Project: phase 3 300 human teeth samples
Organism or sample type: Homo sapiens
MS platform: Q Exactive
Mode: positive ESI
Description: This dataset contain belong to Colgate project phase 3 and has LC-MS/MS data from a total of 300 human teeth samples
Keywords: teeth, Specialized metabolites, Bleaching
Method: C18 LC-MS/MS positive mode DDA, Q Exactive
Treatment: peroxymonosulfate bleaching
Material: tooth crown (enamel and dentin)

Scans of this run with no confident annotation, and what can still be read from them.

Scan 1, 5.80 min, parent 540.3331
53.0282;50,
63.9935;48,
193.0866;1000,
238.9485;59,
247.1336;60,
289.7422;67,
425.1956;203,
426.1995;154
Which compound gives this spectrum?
Formula candidates: C32H46NO6+ 0.53. Assuming C32H46NO6+: fragments: 425.1956 C25H29O6+, 247.1336 C15H19O3+, 193.0866 C11H13O3+.

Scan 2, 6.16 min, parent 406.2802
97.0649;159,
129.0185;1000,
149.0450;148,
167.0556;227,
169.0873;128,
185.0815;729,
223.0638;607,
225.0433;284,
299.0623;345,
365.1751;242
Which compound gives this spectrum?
Reads as siloxane background ion.

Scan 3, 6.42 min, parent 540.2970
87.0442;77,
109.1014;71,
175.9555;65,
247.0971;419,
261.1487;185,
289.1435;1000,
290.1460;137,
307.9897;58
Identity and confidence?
Small ions: 109.1014 C8H13+, 87.0442 C4H7O2+.

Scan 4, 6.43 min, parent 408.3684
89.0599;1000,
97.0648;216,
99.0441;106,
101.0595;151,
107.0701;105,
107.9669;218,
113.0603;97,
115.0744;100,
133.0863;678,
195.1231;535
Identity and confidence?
Tentatively 2-[2-[2-(2-tetradecoxyethoxy)ethoxy]ethoxy]ethanol, CCCCCCCCCCCCCCOCCOCCOCCOCCO or a related isomer (C22H46O5, [M+NH4]+).
Peaks: 195.1231 = C8H19O5+; 113.0603 = C6H9O2+; 107.0701 = C4H11O3+; 101.0595 = C5H9O2+; 99.0441 = C5H7O2+; 97.0648 = C6H9O+
Chance of each structure for C22H46O5 [M+NH4]+: 2-[2-[2-(2-tetradecoxyethoxy)ethoxy]ethoxy]ethanol, CCCCCCCCCCCCCCOCCOCCOCCOCCO, p=0.61; not listed, p=0.39

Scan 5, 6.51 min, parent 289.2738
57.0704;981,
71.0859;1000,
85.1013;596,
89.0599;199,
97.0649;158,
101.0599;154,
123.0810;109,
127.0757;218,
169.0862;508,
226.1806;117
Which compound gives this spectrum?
Best ion formula, uncertain: C17H37O3+. Another ion of the same compound would help confirm this.
Peaks: 101.0599 = C5H9O2+; 97.0649 = C6H9O+; 85.1013 = C6H13+; 71.0859 = C5H11+; 57.0704 = C4H9+

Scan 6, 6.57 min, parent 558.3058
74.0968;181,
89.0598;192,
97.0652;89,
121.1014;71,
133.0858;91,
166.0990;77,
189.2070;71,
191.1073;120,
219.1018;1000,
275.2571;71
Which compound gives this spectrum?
Small ions: 133.0858 C6H13O3+, 121.1014 C9H13+, 97.0652 C6H9O+, 89.0598 C4H9O2+, 74.0968 C4H12N+. Possible markers: 89.0598 (polyethylene glycol unit).

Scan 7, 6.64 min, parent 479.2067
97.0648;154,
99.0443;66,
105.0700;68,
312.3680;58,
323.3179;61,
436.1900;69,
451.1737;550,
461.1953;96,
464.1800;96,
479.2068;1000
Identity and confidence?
Small ions: 105.0700 C8H9+, 99.0443 C5H7O2+, 97.0648 C6H9O+.

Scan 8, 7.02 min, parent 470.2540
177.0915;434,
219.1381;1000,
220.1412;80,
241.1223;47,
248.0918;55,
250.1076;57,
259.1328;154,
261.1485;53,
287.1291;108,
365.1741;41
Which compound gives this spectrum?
Ion C27H36NO6+, likely [M+NH4]+ of C27H32O6; structure open.
Peaks: 287.1291 = C17H19O4+; 261.1485 = C16H21O3+; 259.1328 = C16H19O3+; 250.1076 = C13H16NO4+; 248.0918 = C13H14NO4+; 241.1223 = C16H17O2+; 219.1381 = C14H19O2+; 177.0915 = C11H13O2+
